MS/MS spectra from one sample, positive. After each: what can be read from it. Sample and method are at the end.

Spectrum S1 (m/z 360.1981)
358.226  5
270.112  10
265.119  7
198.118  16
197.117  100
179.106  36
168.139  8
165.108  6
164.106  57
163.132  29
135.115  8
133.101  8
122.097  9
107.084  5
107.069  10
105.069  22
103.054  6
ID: Small ions: 168.139 C10H18NO+, 163.132 C8H19O3+, 133.101 C10H13+, 122.097 C8H12N+, 105.069 C8H9+, 103.054 C8H7+. Formula candidates: C21H27FNO3+, score 0.21; C12H30N3O9+, score 0.10. Eluted at 168 s.

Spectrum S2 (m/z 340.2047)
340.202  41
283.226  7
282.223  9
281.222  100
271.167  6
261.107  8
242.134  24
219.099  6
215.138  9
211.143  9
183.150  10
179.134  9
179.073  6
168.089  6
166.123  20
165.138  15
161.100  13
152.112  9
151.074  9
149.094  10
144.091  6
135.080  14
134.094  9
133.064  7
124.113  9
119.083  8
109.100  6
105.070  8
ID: Small ions: 166.123 C10H16NO+, 165.138 C10H17N2+, 105.070 C8H9+. Formula candidates: C17H30N3O2S+, score 0.09. Eluted at 186 s.

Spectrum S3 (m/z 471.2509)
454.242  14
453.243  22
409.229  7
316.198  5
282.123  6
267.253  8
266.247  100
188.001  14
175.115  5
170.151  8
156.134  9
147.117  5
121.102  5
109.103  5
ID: Small ions: 147.117 C11H15+, 121.102 C9H13+. Formula candidates: C23H39N2O6S+, score 0.24. Eluted at 242 s.

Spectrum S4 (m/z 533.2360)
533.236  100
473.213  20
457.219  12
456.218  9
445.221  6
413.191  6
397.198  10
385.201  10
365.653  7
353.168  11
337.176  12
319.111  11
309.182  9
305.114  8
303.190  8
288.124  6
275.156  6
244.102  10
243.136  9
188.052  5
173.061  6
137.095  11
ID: Ion formula probably C26H38NaO10+. Eluted at 250 s.
Structure candidates for C26H38O10 [M+Na]+, most likely first: C=C1C(O)CC(OC(C)=O)C2(C)C(OC(C)=O)C(O)C3=C(C)C(O)CC3(C(C)(C)O)C(OC(C)=O)C12: 0.14; other: 0.86
Annotated peaks: 533.236 C26H38NaO10+ precursor; 473.213 C24H34NaO8+ (C2H4O2 lost); 413.191 C22H30NaO6+; 397.198 C22H30NaO5+; 337.176 C20H26NaO3+; 309.182 C19H26NaO2+; 243.136 C14H20NaO2+; 173.061 C11H9O2+; 137.095 C9H13O+

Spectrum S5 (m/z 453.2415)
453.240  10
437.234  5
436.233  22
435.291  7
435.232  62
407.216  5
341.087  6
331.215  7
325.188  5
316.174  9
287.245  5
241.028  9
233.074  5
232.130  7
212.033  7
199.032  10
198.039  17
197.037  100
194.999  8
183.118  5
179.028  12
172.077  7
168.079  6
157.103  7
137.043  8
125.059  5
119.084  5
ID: Neutral losses: H2O to 435.232. Formula candidates: C23H37N2O5S+, score 0.28. Eluted at 254 s.

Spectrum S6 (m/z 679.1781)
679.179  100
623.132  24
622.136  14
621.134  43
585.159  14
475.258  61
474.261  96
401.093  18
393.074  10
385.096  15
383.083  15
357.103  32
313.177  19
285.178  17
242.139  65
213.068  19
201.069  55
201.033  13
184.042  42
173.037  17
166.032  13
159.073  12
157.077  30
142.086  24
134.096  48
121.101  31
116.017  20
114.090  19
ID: Ion formula probably C28H41Cl2N4O7S2+. Eluted at 277 s.
Annotated peaks: 679.179 C28H41Cl2N4O7S2+ precursor; 621.134 C25H35Cl2N4O6S2+ (C3H6O lost); 285.178 C9H25N4O6+; 242.139 C12H20NO4+; 184.042 C8H10NO2S+; 166.032 C8H8NOS+; 157.077 C9H14Cl+; 142.086 C7H12NO2+; 134.096 C9H12N+; 121.101 C9H13+; 116.017 C4H6NOS+

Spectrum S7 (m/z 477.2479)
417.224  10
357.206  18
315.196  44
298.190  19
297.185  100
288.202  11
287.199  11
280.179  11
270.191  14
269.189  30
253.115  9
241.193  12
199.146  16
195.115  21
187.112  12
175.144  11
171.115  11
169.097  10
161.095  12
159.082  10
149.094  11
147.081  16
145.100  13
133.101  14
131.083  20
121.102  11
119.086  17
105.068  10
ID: Ion formula probably C26H37O8+. Eluted at 280 s.
Annotated peaks: 357.206 C22H29O4+; 315.196 C20H27O3+; 297.185 C20H25O2+; 287.199 C19H27O2+; 269.189 C19H25O+; 187.112 C13H15O+; 161.095 C11H13O+; 147.081 C10H11O+; 145.100 C11H13+; 133.101 C10H13+; 121.102 C9H13+; 119.086 C9H11+

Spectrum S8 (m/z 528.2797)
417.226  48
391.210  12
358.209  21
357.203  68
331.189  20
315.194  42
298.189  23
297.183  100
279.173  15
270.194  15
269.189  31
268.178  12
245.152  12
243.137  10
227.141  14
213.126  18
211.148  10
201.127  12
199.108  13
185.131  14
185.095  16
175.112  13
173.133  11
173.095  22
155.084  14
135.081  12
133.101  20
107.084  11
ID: Ion C26H42NO10+, likely [M+NH4]+ of C26H38O10; structure open. Eluted at 280 s.

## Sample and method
Species: Cyanobacteria
Instrument: maXis
Study design: A library of fractions from cyanobacterial collections was profiled by LC-MS/MS for natural product discovery on plates 32, 33 and 34. Runs are fractions of different collections plus solvent blanks; no experimental groups are compared.
Project: Cyanobacteria Plate 32 33 34
Accession: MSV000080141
